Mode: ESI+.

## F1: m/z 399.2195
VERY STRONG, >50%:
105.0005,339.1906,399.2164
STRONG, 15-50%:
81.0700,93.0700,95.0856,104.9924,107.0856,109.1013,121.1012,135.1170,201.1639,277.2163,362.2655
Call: Low-mass fragments fit 135.1170 C10H15+, 121.1012 C9H13+, 109.1013 C8H13+, 107.0856 C8H11+, 95.0856 C7H11+, 93.0700 C7H9+, 81.0700 C6H9+. No formula scored well. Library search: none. Eluted at 6.0 min.

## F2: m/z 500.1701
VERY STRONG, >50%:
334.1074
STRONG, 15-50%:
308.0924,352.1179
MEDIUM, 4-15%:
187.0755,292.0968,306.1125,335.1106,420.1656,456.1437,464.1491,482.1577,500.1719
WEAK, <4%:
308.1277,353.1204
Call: Best ion formula, uncertain: C29H26NO7+. Estimated probability 0.81. Eluted at 5.3 min.
Assigned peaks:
- 500.1719 C29H26NO7+ precursor
- 464.1491 C29H22NO5+ loss of 2 H2O
- 456.1437 C27H22NO6+ loss of C2H4O
- 352.1179 C20H18NO5+ loss of C9H8O2
- 334.1074 C20H16NO4+ loss of C9H10O3
- 308.0924 C18H14NO4+ loss of C11H12O3
- 306.1125 C19H16NO3+ loss of C10H10O4
- 292.0968 C18H14NO3+
- 187.0755 C12H11O2+

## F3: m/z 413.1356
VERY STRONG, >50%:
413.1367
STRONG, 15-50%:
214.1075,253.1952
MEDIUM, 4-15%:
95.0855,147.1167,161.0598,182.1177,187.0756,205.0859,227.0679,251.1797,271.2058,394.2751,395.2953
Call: Low-mass fragments fit 147.1167 C11H15+, 95.0855 C7H11+. No formula scored well. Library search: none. Eluted at 5.5 min.

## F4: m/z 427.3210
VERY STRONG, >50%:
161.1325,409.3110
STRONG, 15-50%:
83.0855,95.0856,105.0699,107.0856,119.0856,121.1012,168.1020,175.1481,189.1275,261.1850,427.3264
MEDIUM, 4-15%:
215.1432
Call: Ion C28H43O3+, likely [M+H]+ of C28H42O3; structure open. Estimated probability 0.83. Eluted at 5.8 min.
Assigned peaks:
- 409.3110 C28H41O2+ loss of H2O
- 261.1850 C17H25O2+ loss of C11H18O
- 215.1432 C15H19O+
- 189.1275 C13H17O+
- 175.1481 C13H19+
- 161.1325 C12H17+
- 121.1012 C9H13+
- 119.0856 C9H11+
- 107.0856 C8H11+
- 105.0699 C8H9+
- 95.0856 C7H11+
- 83.0855 C6H11+

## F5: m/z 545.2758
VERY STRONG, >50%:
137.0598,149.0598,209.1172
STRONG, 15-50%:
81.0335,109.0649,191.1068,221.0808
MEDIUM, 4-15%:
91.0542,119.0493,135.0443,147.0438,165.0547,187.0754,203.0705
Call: Low-mass fragments fit 137.0598 C8H9O2+, 109.0649 C7H9O+, 91.0542 C7H7+, 81.0335 C5H5O+. Tentative formulas, best first: C30H41O9+ 0.29; C31H37N4O5+ 0.09. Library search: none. Eluted at 5.3 min.

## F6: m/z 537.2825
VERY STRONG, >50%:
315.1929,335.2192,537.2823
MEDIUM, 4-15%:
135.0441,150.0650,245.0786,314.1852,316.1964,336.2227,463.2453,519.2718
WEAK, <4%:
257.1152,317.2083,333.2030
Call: Best ion formula, uncertain: C30H42NaO7+. Estimated probability 0.63. Eluted at 5.9 min.
Possible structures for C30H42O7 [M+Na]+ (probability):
- Cucurbitacin I, CC(C)(O)C=CC(=O)C(C)(O)C1C(O)CC2(C)C3CC=C4C(C=C(O)C(=O)C4(C)C)C3(C)C(=O)CC12C: 12%
- none of these: 88%
Assigned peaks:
- 537.2823 C30H42NaO7+ precursor
- 519.2718 C30H40NaO6+ loss of H2O
- 463.2453 C27H36NaO5+ loss of C3H6O2
- 335.2192 C18H32NaO4+
- 333.2030 C18H30NaO4+
- 317.2083 C18H30NaO3+
- 315.1929 C18H28NaO3+
- 257.1152 C14H18NaO3+
- 245.0786 C12H14NaO4+
- 135.0441 C8H7O2+

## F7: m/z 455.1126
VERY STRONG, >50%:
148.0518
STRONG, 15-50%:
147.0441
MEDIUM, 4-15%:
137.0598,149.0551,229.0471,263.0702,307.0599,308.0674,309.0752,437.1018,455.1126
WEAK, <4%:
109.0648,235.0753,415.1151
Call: Best ion formula, uncertain: C27H19O7+. Estimated probability 0.59. Eluted at 5.3 min.
Assigned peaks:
- 455.1126 C27H19O7+ precursor
- 437.1018 C27H17O6+ loss of H2O
- 309.0752 C18H13O5+ loss of C9H6O2
- 308.0674 C18H12O5+•
- 307.0599 C18H11O5+ loss of C9H8O2
- 263.0702 C17H11O3+ loss of C10H8O4
- 148.0518 C9H8O2+•
- 147.0441 C9H7O2+
- 137.0598 C8H9O2+

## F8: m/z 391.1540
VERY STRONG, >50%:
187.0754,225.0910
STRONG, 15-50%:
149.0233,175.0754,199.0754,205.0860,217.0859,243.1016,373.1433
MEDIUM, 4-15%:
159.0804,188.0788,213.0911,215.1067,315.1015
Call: Ion C24H23O5+, likely [M+H]+ of C24H22O5; structure open. Estimated probability 0.82. Eluted at 5.7 min.
Assigned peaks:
- 373.1433 C24H21O4+ loss of H2O
- 315.1015 C21H15O3+ loss of C3H8O2
- 243.1016 C15H15O3+ loss of C9H8O2
- 225.0910 C15H13O2+ loss of C9H10O3
- 217.0859 C13H13O3+ loss of C11H10O2
- 215.1067 C14H15O2+ loss of C10H8O3
- 213.0911 C14H13O2+ loss of C10H10O3
- 205.0860 C12H13O3+ loss of C12H10O2
- 199.0754 C13H11O2+ loss of C11H12O3
- 187.0754 C12H11O2+
- 175.0754 C11H11O2+
- 159.0804 C11H11O+
- 149.0233 C8H5O3+

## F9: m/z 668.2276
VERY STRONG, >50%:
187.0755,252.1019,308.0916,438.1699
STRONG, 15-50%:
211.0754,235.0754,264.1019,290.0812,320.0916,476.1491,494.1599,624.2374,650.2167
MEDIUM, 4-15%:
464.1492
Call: Neutral losses: H2O to 650.2167, CO2 to 624.2374. Tentative formulas, best first: C41H34NO8+ 0.70. The first would be C41H33NO8 as [M+H]+. Under C41H34NO8+: fragments: 650.2167 C41H32NO7+, 624.2374 C40H34NO6+, 494.1599 C30H24NO6+, 476.1491 C30H22NO5+, 464.1492 C29H22NO5+, 438.1699 C28H24NO4+, 320.0916 C19H14NO4+, 308.0916 C18H14NO4+, 290.0812 C18H12NO3+, 264.1019 C17H14NO2+, 252.1019 C16H14NO2+, 235.0754 C16H11O2+, 211.0754 C14H11O2+, 187.0755 C12H11O2+. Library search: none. Eluted at 5.2 min.

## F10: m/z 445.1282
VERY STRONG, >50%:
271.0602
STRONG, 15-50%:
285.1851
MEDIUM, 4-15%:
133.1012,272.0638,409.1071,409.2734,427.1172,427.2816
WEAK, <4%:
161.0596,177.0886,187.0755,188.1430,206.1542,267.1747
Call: Best ion formula, uncertain: C26H21O7+. Estimated probability 0.83. Eluted at 5.5 min.
Possible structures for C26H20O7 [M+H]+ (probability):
- COc1ccc(C=C2Oc3c(ccc4c3C(c3ccc(O)c(OC)c3)CC(=O)O4)C2=O)cc1: 7%
- Imbricatonol, CC(=O)c1c(C)cc2c(c1O)C(=O)C(c1ccc3cc(C)c(C(C)=O)c(O)c3c1O)=CC2=O: 4%
- none of these: 89%
Assigned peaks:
- 427.1172 C26H19O6+ loss of H2O
- 409.1071 C26H17O5+ loss of 2 H2O
- 271.0602 C15H11O5+ loss of C11H10O2
- 133.1012 C10H13+

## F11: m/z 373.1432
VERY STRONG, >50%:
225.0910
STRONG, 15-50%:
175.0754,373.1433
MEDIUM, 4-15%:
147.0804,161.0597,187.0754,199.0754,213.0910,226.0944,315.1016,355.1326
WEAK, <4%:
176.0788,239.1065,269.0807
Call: Ion C24H21O4+, likely [M+H]+ of C24H20O4; structure open. Estimated probability 0.71. Eluted at 5.5 min.
Assigned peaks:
- 373.1433 C24H21O4+ precursor
- 355.1326 C24H19O3+ loss of H2O
- 315.1016 C21H15O3+ loss of C3H6O
- 225.0910 C15H13O2+ loss of C9H8O2
- 213.0910 C14H13O2+ loss of C10H8O2
- 199.0754 C13H11O2+ loss of C11H10O2
- 187.0754 C12H11O2+ loss of C12H10O2
- 175.0754 C11H11O2+ loss of C13H10O2
- 161.0597 C10H9O2+
- 147.0804 C10H11O+

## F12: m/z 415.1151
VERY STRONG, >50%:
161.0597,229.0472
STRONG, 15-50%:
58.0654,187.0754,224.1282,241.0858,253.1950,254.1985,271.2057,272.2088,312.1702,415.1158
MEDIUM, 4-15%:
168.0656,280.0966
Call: Ion C23H20NaO6+, likely [M+Na]+ of C23H20O6; structure open. Another ion of the same compound would help confirm this. Estimated probability 0.77. Eluted at 5.3 min.
Assigned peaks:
- 415.1158 C23H20NaO6+ precursor
- 241.0858 C15H13O3+ loss of C8H7NaO3
- 229.0472 C11H10NaO4+ loss of C12H10O2
- 187.0754 C12H11O2+
- 161.0597 C10H9O2+

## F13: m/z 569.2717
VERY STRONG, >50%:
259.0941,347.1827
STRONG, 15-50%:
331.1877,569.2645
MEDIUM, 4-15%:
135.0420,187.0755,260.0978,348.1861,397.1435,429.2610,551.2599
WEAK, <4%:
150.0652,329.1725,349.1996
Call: Best ion formula, uncertain: C30H42NaO9+. Estimated probability 0.61. Eluted at 5.5 min.
Assigned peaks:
- 429.2610 C24H38NaO5+ loss of C6H4O4
- 347.1827 C18H28NaO5+
- 331.1877 C18H28NaO4+
- 259.0941 C13H16NaO4+
- 187.0755 C12H11O2+
- 135.0420 C6H8NaO2+

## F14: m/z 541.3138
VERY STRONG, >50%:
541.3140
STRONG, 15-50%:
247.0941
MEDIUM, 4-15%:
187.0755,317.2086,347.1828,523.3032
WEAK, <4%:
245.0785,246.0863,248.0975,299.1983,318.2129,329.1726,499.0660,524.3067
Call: Best ion formula, uncertain: C30H46NaO7+. Estimated probability 0.51. Eluted at 5.9 min.
Assigned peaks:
- 541.3140 C30H46NaO7+ precursor
- 523.3032 C30H44NaO6+ loss of H2O
- 347.1828 C18H28NaO5+ loss of C12H18O2
- 317.2086 C18H30NaO3+
- 247.0941 C12H16NaO4+
- 245.0785 C12H14NaO4+
- 187.0755 C12H11O2+

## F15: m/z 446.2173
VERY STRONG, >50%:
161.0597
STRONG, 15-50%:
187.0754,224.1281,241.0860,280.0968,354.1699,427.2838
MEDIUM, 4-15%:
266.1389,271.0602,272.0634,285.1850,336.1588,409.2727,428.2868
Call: Ion C24H32NO7+, likely [M+H]+ of C24H31NO7; structure open. Estimated probability 0.85. Eluted at 5.3 min.
Assigned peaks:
- 354.1699 C21H24NO4+ loss of C3H8O3
- 336.1588 C21H22NO3+ loss of C3H10O4
- 285.1850 C19H25O2+ loss of C5H7NO5
- 271.0602 C15H11O5+ loss of C9H21NO2
- 266.1389 C14H20NO4+ loss of C10H12O3
- 241.0860 C15H13O3+
- 224.1281 C12H18NO3+
- 187.0754 C12H11O2+
- 161.0597 C10H9O2+

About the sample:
Organism or sample type: Alternaria
Acquired on: Q Exactive
Study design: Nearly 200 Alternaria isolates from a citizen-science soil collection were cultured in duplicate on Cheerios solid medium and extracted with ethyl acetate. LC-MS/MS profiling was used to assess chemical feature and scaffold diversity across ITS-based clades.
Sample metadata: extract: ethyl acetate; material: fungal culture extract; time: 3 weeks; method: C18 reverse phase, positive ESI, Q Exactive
Title: Chemical and Genetic Fungal Diversity
Keywords: LCMS, ALTERNARIA
Accession: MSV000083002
